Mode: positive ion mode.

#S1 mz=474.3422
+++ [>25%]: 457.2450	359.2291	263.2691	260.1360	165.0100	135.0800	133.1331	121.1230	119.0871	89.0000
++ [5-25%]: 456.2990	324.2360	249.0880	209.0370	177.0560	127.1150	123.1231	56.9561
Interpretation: No confident formula. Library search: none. Retention 857 s.

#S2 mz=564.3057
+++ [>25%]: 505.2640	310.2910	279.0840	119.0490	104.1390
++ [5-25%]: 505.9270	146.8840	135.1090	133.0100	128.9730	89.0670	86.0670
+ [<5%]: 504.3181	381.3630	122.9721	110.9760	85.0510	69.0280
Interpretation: Composition C28H48NNaO7P+; not identified further. This scan alone may not settle the call. Retention 857 s.

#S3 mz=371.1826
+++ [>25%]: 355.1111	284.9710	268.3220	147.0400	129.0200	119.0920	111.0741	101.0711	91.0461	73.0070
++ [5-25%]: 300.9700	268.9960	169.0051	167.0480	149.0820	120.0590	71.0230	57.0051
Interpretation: No confident formula. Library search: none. Retention 857 s.

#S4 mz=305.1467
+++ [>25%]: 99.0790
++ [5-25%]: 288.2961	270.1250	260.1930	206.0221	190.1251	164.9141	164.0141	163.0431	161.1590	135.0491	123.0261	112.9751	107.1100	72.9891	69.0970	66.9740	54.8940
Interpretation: Best ion formula, uncertain: C14H22N2NaO4+. Another ion of the same compound would help confirm this. Retention 857 s.

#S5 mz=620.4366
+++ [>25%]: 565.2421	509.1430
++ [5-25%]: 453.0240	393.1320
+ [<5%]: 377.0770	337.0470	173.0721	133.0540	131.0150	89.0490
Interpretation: Composition C32H62NO10+; not identified further. This scan alone may not settle the call. Much of the strong signal is not assigned to this ion. Retention 857 s.

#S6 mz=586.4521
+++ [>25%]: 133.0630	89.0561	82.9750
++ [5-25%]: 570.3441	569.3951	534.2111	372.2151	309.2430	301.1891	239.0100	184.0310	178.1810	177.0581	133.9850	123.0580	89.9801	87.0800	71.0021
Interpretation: Composition C29H64NO10+; not identified further. This scan alone may not settle the call. Much of the strong signal is not assigned to this ion. Retention 857 s.

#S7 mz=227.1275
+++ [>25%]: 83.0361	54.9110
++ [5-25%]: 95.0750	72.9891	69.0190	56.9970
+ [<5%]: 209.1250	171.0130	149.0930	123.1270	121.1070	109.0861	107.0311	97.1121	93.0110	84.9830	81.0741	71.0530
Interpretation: Composition C12H19O4+; not identified further. This scan alone may not settle the call. Much of the strong signal is not assigned to this ion. Retention 858 s.

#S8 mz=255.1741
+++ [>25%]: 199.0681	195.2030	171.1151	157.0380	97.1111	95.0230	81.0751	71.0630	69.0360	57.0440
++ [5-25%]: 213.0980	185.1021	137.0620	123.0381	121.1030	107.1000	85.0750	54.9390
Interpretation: No confident formula. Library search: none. Retention 858 s.

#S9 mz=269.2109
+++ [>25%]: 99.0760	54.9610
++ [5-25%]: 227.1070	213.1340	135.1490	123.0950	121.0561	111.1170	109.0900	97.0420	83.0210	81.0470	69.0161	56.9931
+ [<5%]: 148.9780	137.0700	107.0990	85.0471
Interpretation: Best ion formula, uncertain: C16H29O3+. This scan alone may not settle the call. Much of the strong signal is not assigned to this ion. Retention 858 s.

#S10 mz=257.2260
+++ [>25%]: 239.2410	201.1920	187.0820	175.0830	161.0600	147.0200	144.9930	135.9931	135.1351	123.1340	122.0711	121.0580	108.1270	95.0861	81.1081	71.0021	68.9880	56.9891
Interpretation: No confident formula. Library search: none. Retention 858 s.

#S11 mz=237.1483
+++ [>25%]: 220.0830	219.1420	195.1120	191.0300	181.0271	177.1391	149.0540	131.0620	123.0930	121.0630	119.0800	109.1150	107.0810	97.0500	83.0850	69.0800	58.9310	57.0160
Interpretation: Best ion formula, uncertain: C14H21O3+. Much of the strong signal is not assigned to this ion. Retention 858 s.

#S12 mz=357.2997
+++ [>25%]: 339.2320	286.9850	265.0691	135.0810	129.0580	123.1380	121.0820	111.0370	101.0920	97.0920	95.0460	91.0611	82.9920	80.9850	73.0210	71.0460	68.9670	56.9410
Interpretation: Best ion formula, uncertain: C21H41O4+. This scan alone may not settle the call. Much of the strong signal is not assigned to this ion. Retention 858 s.

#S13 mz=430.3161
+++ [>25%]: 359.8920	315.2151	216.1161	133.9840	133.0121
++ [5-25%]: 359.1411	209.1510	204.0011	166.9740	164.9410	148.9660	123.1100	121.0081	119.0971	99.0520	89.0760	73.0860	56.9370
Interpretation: Best ion formula, uncertain: C23H44NO6+. This scan alone may not settle the call. Retention 858 s.

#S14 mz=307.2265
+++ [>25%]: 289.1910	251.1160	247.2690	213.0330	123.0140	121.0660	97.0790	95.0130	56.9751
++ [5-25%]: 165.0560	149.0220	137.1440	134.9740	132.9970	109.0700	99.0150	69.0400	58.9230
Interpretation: No confident formula. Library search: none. Retention 858 s.

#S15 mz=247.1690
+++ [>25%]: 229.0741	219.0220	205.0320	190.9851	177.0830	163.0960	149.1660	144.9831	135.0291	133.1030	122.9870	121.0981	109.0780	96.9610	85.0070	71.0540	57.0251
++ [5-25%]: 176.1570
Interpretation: No confident formula. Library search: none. Retention 858 s.

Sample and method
Organism or sample type: Homo sapiens
MS platform: Orbitrap Eclipse
Sample: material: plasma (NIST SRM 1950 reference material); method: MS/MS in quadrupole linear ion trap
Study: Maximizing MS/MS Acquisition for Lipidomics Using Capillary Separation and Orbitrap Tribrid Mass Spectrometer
Keywords: lipidomics, nanoLC, tribrid instrument
